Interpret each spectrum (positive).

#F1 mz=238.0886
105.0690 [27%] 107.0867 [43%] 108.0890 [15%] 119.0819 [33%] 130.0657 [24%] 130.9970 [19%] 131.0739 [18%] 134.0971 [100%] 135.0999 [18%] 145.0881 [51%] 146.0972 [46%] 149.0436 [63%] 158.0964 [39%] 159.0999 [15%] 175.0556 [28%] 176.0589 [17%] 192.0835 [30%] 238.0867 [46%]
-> Ion formula probably C12H16NO2S+. The call may need more than this one scan. tR 4.2 min.

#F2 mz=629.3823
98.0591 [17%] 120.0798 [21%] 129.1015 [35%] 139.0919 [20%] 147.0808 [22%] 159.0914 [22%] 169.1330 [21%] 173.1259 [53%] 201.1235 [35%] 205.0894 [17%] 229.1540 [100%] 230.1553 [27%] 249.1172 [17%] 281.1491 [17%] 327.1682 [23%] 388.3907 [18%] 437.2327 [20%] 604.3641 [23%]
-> Ion formula probably C29H53N6O9+. This scan alone may not settle the call. (p = 0.60). tR 4.9 min.
Peak assignments: 327.1682 C19H23N2O3+; 249.1172 C8H17N4O5+; 229.1540 C11H21N2O3+; 201.1235 C9H17N2O3+; 169.1330 C9H17N2O+; 159.0914 C10H11N2+; 147.0808 C10H11O+; 129.1015 C6H13N2O+; 120.0798 C8H10N+; 98.0591 C5H8NO+

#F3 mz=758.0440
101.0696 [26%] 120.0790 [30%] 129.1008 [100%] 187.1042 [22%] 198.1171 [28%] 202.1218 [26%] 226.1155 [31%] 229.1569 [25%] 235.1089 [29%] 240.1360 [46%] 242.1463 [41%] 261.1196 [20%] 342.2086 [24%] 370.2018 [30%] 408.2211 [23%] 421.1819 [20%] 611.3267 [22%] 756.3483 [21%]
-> Fragments with one fitting formula: 101.0696 C4H9N2O+. Formula: undetermined. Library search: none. tR 4.9 min.

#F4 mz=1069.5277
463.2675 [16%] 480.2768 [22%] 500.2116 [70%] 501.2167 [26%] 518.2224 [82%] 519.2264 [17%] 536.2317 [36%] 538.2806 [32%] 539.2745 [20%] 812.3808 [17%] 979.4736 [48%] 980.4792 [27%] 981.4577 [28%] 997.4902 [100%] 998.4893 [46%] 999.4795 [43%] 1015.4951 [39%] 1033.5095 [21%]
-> Losses from the precursor: 2 H2O to 1033.5095, 3 H2O to 1015.4951. Formula: undetermined. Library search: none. tR 5.1 min.

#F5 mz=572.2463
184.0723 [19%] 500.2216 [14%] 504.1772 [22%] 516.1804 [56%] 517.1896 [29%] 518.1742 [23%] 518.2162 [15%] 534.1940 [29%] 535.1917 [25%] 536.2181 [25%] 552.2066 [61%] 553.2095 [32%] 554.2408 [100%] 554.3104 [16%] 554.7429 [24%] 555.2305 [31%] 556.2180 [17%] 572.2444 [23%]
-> Losses from the precursor: 3 H2O to 518.2162. Formula: undetermined. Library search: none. tR 5.2 min.

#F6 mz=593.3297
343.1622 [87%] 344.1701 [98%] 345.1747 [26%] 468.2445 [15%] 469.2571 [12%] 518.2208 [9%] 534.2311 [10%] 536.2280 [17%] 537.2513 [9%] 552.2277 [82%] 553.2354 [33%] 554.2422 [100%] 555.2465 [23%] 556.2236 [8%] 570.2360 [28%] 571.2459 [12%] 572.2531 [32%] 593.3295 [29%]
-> Likely formula C33H44N4O6 ([M+H]+, ion C33H45N4O6+). Much of the strong signal is not assigned to this ion. tR 5.3 min.

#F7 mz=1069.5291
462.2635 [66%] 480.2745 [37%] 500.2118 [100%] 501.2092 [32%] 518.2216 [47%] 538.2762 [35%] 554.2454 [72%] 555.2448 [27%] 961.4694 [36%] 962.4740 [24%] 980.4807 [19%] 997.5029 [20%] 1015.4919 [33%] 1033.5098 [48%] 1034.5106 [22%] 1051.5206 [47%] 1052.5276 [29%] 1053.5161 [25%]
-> Losses from the precursor: H2O to 1051.5206, 2 H2O to 1033.5098. Formula: undetermined. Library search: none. tR 5.6 min.

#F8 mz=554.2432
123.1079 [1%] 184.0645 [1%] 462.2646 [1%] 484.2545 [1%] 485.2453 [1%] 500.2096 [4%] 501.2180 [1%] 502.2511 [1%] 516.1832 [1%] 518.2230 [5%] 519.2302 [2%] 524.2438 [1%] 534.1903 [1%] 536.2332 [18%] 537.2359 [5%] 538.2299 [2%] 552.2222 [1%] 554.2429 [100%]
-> Losses from the precursor: H2O to 536.2332, 2 H2O to 518.2230, 3 H2O to 500.2096. Formula: undetermined. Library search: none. tR 5.7 min.

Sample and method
Organism or sample type: Mus musculus
Instrument: maXis
Preparation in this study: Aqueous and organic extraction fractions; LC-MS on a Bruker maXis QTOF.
Extract: aqueous
Data set: Mouse dataset
